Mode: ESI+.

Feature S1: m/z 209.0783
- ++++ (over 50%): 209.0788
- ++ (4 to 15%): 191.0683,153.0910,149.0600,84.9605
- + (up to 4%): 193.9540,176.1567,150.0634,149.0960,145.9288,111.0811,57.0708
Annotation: Precursor loses H2O to 191.0683. Tentative composition C9H14NaO4+. The call may need more than this one scan. Confidence 0.80.

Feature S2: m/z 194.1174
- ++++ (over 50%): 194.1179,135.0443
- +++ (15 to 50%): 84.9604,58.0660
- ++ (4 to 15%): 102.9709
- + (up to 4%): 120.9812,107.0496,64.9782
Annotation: Precursor loses C3H9N to 135.0443. Tentatively (4-carboxyphenyl)methyl-trimethylazanium, C[N+](C)(C)Cc1ccc(C(=O)O)cc1 (C11H16NO2, [M]+). Confidence 0.53.
Possible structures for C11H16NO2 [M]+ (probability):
  0.53 (4-carboxyphenyl)methyl-trimethylazanium, C[N+](C)(C)Cc1ccc(C(=O)O)cc1
  0.05 (3-carboxyphenyl)methyl-trimethylazanium, C[N+](C)(C)Cc1cccc(C(=O)O)c1
  0.42 not listed

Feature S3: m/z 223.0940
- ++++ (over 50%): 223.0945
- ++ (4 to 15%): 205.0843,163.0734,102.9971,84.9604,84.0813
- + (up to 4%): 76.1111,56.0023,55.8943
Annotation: Precursor loses H2O to 205.0843, C2H4O2 to 163.0734. No confident formula. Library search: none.

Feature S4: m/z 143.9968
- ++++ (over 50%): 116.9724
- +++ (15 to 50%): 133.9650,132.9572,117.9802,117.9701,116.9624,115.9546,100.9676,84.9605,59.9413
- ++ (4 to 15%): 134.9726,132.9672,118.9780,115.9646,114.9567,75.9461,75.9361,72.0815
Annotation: Reads as inorganic or metal-containing ion. Confidence 0.80.

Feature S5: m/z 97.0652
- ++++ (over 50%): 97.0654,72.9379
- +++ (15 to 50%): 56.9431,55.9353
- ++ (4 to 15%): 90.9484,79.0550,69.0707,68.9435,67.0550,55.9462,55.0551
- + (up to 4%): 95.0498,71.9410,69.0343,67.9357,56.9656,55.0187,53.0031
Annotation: Precursor loses H2O to 79.0550, CO to 69.0707, C2H2O to 55.0551. Low-mass fragments fit 79.0550 C6H7+. No confident formula. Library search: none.

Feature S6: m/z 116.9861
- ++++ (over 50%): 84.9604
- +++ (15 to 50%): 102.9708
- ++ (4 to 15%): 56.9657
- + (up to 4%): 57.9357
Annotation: Reads as inorganic or metal-containing ion. Confidence 0.80.

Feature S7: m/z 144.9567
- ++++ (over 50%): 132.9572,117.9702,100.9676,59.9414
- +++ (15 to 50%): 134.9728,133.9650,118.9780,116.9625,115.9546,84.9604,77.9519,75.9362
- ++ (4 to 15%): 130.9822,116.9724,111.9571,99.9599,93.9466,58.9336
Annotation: Reads as inorganic or metal-containing ion. Confidence 0.80.

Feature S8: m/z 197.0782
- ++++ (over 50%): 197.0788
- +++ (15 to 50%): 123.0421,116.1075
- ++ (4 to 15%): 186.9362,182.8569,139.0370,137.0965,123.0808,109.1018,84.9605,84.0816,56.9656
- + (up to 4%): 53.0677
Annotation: No confident formula. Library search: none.

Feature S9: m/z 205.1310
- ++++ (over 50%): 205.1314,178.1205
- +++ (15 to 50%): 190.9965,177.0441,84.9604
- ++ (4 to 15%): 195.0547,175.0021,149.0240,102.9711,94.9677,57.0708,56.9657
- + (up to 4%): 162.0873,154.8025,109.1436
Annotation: Precursor loses HCN to 178.1205. Tentative composition C10H18N2NaO+.

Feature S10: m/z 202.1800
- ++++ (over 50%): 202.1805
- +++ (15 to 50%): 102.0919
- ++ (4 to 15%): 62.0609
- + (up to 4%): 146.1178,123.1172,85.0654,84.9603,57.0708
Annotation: Likely 4-Hydroxy-1-(2-hydroxyethyl)-2,2,6,6-tetramethylpiperidine, CC1(C)CC(O)CC(C)(C)N1CCO (C11H23NO2, [M+H]+). Class: Piperidines. Confidence 0.78.
Possible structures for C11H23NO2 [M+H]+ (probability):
  0.78 4-Hydroxy-1-(2-hydroxyethyl)-2,2,6,6-tetramethylpiperidine, CC1(C)CC(O)CC(C)(C)N1CCO
  0.04 1-(2-hydroxyethyl)-2,2,5,6-tetramethylpiperidin-4-ol, CC1C(O)CC(C)(C)N(CCO)C1C
  0.04 1-(2-hydroxyethyl)-2,2,5,5-tetramethylpiperidin-4-ol, CC1(C)CN(CCO)C(C)(C)CC1O
  0.14 not listed

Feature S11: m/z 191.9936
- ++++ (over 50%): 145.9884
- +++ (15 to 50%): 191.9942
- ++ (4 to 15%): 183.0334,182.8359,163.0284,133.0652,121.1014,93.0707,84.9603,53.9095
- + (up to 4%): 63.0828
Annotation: Precursor loses CH2O2 to 145.9884. Tentatively cysteic acid, NC(CS(=O)(=O)O)C(=O)O (C3H7NO5S, [M+Na]+). Confidence 0.61.
Possible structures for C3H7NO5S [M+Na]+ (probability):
  0.61 cysteic acid, NC(CS(=O)(=O)O)C(=O)O
  0.39 not listed

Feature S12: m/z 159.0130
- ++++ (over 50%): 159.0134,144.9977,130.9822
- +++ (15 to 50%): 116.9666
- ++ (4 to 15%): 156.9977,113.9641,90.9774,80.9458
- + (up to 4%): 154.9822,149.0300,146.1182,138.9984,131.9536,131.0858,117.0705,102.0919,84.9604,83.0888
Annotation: Reads as inorganic or metal-containing ion. Confidence 0.80.

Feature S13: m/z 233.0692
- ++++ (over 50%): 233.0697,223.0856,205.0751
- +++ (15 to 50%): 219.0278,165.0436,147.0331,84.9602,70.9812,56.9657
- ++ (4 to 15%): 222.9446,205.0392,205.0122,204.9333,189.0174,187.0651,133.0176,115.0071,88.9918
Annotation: Probably not a sample metabolite as such: calcium adduct ion, CaC8H17O5+. Confidence 0.61.

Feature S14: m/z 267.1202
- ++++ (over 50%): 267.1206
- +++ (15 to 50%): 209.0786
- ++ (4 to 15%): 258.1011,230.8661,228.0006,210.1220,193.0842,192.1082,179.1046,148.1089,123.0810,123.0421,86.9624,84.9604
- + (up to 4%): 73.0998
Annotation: Tentative composition C12H20NaO5+. The call may need more than this one scan. Confidence 0.79.

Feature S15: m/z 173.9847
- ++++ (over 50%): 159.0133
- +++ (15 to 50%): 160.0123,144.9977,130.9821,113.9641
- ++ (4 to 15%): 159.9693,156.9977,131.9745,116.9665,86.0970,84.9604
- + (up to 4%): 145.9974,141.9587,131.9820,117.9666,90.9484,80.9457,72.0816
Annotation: Reads as inorganic or metal-containing ion. Confidence 0.80.

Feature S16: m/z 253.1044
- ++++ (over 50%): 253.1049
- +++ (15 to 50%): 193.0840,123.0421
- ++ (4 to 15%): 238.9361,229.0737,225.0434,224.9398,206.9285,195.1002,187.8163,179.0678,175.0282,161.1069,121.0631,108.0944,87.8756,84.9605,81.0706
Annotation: Precursor loses C2H4O2 to 193.0840, C5H8O4 to 121.0631. Tentative composition C11H18NaO5+. The call may need more than this one scan.

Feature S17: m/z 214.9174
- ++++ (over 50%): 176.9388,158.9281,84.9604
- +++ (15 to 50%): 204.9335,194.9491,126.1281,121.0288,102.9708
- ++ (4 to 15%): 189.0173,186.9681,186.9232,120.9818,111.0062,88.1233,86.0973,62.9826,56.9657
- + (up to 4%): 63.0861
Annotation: Reads as inorganic or metal-containing ion. Confidence 0.80.

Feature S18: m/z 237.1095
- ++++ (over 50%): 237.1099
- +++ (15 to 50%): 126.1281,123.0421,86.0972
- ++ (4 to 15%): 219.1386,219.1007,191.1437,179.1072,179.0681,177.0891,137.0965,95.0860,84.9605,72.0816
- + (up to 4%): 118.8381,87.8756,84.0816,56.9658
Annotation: Precursor loses H2O to 219.1007, C2H4O2 to 177.0891. Low-mass fragments fit 137.0965 C9H13O+, 95.0860 C7H11+. No confident formula. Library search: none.

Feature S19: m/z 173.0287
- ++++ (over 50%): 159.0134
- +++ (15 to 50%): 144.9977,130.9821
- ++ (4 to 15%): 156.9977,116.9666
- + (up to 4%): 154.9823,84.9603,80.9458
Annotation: Probably not a sample metabolite as such: magnesium adduct ion, MgC4H6N4ONa+. Confidence 0.83.

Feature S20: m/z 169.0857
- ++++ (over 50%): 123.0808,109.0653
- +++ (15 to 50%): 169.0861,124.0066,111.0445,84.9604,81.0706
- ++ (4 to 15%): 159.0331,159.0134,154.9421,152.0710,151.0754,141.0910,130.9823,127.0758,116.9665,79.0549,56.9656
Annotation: Precursor loses CH2O2 to 123.0808, C2H4O2 to 109.0653. Ion C9H13O3+, likely [M+H]+ of C9H12O3; structure open. Confidence 0.88.
Possible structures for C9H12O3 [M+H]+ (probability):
  0.18 3-methyl-2-(3-oxobutyl)-2H-furan-5-one, CC(=O)CCC1OC(=O)C=C1C
  0.14 3,5-dimethyl-5-(2-oxopropyl)furan-2-one, CC(=O)CC1(C)C=C(C)C(=O)O1
  0.07 CC(=O)CCC1=C(C)COC1=O (in silico)
  0.03 CC(=O)CC1OC(=O)C(C)=C1C (in silico)
  0.58 not listed

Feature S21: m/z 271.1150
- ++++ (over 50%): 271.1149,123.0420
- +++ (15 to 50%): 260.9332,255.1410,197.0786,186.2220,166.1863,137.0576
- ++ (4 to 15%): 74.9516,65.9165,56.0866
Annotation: Tentative composition C11H20NaO6+. The call may need more than this one scan.

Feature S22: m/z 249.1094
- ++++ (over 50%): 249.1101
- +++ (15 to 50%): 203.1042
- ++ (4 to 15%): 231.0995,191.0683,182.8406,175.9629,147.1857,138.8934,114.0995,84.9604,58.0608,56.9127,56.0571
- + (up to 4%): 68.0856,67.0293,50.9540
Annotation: Precursor loses H2O to 231.0995, CH2O2 to 203.1042. Tentative composition C12H18NaO4+. The call may need more than this one scan.

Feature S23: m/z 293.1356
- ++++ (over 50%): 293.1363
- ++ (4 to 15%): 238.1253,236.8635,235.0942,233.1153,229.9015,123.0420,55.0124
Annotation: Precursor loses C2H4O2 to 233.1153. Tentative composition C14H22NaO5+. Confidence 0.50.

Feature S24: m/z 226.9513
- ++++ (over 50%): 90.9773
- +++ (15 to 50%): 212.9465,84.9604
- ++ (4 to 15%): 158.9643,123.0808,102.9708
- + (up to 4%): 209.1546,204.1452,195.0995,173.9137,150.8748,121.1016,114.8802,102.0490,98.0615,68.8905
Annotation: Reads as inorganic or metal-containing ion. Confidence 0.80.

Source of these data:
Mass spectrometer: Q Exactive
Preparation in this study: Commercial chemical standards in 96-well plate, positive-mode ESI, Q Exactive Orbitrap LC-MS/MS.
Sample metadata: run type: standard; method: positive ESI, Q Exactive Orbitrap; material: CYSTEATE
Title: MSMS-Chooser - GNPS00005
